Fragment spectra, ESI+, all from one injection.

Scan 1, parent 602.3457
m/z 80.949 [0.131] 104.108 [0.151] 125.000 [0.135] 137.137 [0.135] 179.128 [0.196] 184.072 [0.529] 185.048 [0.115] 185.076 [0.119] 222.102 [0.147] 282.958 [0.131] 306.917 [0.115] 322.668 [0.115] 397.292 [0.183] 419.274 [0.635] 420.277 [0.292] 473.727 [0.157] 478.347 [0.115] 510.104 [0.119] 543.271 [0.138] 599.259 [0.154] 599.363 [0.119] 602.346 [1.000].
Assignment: Tentatively the lipid PC 22:4;O (C30H52NO9P, [M+H]+). tR 8.8 min.

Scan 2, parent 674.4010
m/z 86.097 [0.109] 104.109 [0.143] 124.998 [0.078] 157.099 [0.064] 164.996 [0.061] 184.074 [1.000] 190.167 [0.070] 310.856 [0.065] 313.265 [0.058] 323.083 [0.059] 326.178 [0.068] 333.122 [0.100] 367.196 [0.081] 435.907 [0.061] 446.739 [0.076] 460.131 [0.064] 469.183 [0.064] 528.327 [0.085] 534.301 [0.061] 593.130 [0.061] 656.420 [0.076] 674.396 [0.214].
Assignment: Tentatively the lipid PC 26:4;O2 (C34H60NO10P, [M+H]+). (p = 0.58). tR 8.4 min.
Peak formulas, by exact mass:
86.097: C5H12N+
164.996: C4H6O5P+
184.074: C5H15NO4P+
326.178: C20H24NO3+
528.327: C31H47NO4P+ (C3H14O6 lost)

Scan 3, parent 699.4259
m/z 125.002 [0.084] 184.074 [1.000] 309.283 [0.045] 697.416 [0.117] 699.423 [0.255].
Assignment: Ranked ion formulas (unconfirmed): C42H56FN4O4+ (82% of fragment height). tR 10.0 min.

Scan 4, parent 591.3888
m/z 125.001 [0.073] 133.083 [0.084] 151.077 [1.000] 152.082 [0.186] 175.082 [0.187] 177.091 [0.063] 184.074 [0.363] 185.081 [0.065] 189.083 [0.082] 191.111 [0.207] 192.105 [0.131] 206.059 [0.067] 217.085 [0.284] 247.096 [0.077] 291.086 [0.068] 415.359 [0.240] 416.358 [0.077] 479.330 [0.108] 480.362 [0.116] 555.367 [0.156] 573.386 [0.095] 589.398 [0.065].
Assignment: Losses from the precursor: C6H8O6 to 415.359. tR 9.3 min.

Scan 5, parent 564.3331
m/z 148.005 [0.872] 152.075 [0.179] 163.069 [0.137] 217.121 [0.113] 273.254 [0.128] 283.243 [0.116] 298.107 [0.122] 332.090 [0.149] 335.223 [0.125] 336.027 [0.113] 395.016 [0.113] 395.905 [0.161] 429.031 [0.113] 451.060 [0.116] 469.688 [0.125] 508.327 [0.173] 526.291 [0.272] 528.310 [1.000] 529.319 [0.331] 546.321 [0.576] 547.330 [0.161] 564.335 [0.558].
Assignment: C29H51NNaO6S+; most likely C29H51NO6S as [M+Na]+. No structure assigned. tR 7.2 min.

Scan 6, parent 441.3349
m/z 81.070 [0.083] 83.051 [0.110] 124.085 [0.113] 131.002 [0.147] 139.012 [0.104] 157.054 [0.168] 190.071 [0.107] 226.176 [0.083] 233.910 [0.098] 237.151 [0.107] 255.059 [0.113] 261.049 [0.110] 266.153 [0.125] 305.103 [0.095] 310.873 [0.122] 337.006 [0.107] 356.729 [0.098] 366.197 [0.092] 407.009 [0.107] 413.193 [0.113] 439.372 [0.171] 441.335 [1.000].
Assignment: By mass alone: 81.070 C6H9+. tR 7.1 min.

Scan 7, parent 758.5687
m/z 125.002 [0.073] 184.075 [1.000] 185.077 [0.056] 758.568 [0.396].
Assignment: Tentatively the lipid PC 34:2 (C42H80NO8P, [M+H]+). (p = 0.54). tR 9.2 min.
Peak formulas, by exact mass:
184.075: C5H15NO4P+
758.568: precursor

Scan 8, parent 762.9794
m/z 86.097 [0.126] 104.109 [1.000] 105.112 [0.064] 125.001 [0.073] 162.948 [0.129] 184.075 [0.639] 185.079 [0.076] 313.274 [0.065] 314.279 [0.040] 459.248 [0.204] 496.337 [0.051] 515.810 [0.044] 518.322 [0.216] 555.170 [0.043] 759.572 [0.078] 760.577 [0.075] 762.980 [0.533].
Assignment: By mass alone: 104.109 C5H14NO+, 86.097 C5H12N+. tR 8.4 min.

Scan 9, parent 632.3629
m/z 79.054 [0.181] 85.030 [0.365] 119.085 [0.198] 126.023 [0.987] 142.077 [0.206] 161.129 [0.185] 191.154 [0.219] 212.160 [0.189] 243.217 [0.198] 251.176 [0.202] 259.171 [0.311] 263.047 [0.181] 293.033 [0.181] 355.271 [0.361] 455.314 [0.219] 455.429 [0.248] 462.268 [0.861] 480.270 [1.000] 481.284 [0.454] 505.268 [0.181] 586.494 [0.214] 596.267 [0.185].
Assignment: No annotation. tR 7.5 min.

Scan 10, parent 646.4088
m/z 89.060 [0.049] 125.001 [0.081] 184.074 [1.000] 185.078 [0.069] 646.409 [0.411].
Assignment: Ion formula probably C33H61NO9P+. tR 9.3 min.
Peak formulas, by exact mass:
125.001: C2H6O4P+
184.074: C5H15NO4P+
646.409: precursor

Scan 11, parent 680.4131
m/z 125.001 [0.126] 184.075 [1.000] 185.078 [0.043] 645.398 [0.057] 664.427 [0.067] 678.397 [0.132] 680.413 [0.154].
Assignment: Ion formula probably C33H63NO11P+. (p = 0.59). tR 8.5 min.
Peak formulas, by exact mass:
125.001: C2H6O4P+
184.075: C5H15NO4P+
680.413: precursor

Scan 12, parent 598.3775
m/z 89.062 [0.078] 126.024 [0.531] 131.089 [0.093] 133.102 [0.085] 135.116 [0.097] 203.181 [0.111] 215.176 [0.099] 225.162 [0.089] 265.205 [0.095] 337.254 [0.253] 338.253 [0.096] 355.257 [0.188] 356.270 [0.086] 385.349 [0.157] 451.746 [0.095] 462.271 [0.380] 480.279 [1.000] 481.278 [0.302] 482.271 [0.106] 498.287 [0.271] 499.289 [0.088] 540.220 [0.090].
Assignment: By mass alone: 133.102 C10H13+. tR 7.8 min.

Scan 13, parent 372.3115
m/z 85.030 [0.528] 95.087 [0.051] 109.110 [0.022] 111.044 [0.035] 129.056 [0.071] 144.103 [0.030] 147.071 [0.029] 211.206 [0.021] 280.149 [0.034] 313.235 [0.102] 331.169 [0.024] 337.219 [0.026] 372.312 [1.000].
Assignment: The ion is C21H42NO4+. tR 8.0 min.

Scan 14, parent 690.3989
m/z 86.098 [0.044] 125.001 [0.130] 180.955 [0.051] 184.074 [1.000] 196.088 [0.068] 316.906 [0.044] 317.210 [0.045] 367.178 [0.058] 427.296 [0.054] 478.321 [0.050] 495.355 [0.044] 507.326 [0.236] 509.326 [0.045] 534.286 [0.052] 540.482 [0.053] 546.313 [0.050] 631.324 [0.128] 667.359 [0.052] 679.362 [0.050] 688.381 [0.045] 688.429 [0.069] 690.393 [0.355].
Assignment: Tentatively the lipid PC 26:4;O3 (C34H60NO11P, [M+H]+). (p = 0.58). tR 8.7 min.
Peak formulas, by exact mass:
125.001: C2H6O4P+
180.955: C3H2O7P+
184.074: C5H15NO4P+
367.178: C19H27O7+
478.321: C27H44NO6+
507.326: C29H48O5P+ (C5H13NO6 lost)
534.286: C25H45NO9P+ (C9H16O2 lost)

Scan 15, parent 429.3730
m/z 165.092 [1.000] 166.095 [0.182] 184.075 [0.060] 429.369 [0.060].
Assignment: Ranked ion formulas (unconfirmed): C29H49O2+ (35% of fragment height). tR 9.5 min.

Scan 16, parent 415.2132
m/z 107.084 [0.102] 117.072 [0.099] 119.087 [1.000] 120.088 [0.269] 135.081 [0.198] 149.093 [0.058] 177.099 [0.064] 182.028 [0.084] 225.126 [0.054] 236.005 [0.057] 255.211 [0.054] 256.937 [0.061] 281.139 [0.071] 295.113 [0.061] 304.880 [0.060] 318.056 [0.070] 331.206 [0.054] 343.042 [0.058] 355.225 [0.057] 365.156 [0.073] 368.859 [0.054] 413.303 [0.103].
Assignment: Ion formula probably C24H31O6+. (p = 0.80). tR 7.2 min.
Peak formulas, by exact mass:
119.087: C9H11+
135.081: C9H11O+
255.211: C19H27+ (C5H4O6 lost)
281.139: C15H21O5+ (C9H10O lost)

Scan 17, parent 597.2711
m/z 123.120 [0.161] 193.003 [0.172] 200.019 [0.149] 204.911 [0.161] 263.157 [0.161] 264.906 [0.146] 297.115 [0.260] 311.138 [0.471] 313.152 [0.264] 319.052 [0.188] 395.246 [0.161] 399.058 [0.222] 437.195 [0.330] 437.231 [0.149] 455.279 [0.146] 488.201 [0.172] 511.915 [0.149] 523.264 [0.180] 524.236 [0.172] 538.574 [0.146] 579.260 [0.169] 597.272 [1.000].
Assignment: Ranked ion formulas (unconfirmed): C34H37N4O6+ (68% of fragment height). tR 7.5 min.

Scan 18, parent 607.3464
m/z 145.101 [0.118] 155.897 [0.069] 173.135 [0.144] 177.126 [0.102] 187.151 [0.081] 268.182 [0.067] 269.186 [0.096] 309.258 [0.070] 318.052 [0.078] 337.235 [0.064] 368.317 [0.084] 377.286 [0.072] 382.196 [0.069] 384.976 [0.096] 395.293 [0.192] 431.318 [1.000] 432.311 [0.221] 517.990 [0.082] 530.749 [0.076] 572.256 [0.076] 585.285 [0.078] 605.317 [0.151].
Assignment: Ion formula probably C33H51O10+. (p = 0.59). tR 7.2 min.
Peak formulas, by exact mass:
145.101: C11H13+
309.258: C23H33+
377.286: C27H37O+
431.318: C27H43O4+ (C6H8O6 lost)

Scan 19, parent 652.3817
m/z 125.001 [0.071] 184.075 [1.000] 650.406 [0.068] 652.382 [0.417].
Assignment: Ion formula probably C31H59NO11P+. tR 8.6 min.
Peak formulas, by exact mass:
125.001: C2H6O4P+
184.075: C5H15NO4P+
652.382: precursor

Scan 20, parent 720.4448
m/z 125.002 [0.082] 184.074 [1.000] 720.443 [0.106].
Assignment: Tentatively the lipid PC 28:3;O3 (C36H66NO11P, [M+H]+). (p = 0.70). tR 9.2 min.
Peak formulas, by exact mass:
184.074: C5H15NO4P+
720.443: precursor

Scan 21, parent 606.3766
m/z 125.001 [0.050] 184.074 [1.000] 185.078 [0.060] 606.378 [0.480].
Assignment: Ion formula probably C30H57NO9P+. (p = 0.72). tR 9.1 min.
Peak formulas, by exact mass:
125.001: C2H6O4P+
184.074: C5H15NO4P+
606.378: precursor

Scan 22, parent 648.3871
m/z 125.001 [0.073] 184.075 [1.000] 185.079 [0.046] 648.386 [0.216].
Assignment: Tentatively the lipid PC 24:3;O2 (C32H58NO10P, [M+H]+). (p = 0.55). tR 9.0 min.
Peak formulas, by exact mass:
125.001: C2H6O4P+
184.075: C5H15NO4P+
648.386: precursor

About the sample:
Organism or sample type: Mus musculus
Mass spectrometer: maXis 4G
Preparation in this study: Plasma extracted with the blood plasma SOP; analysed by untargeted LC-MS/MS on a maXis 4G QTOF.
This injection: group: germ-free mouse
Project: Nobel twin study blood plasma
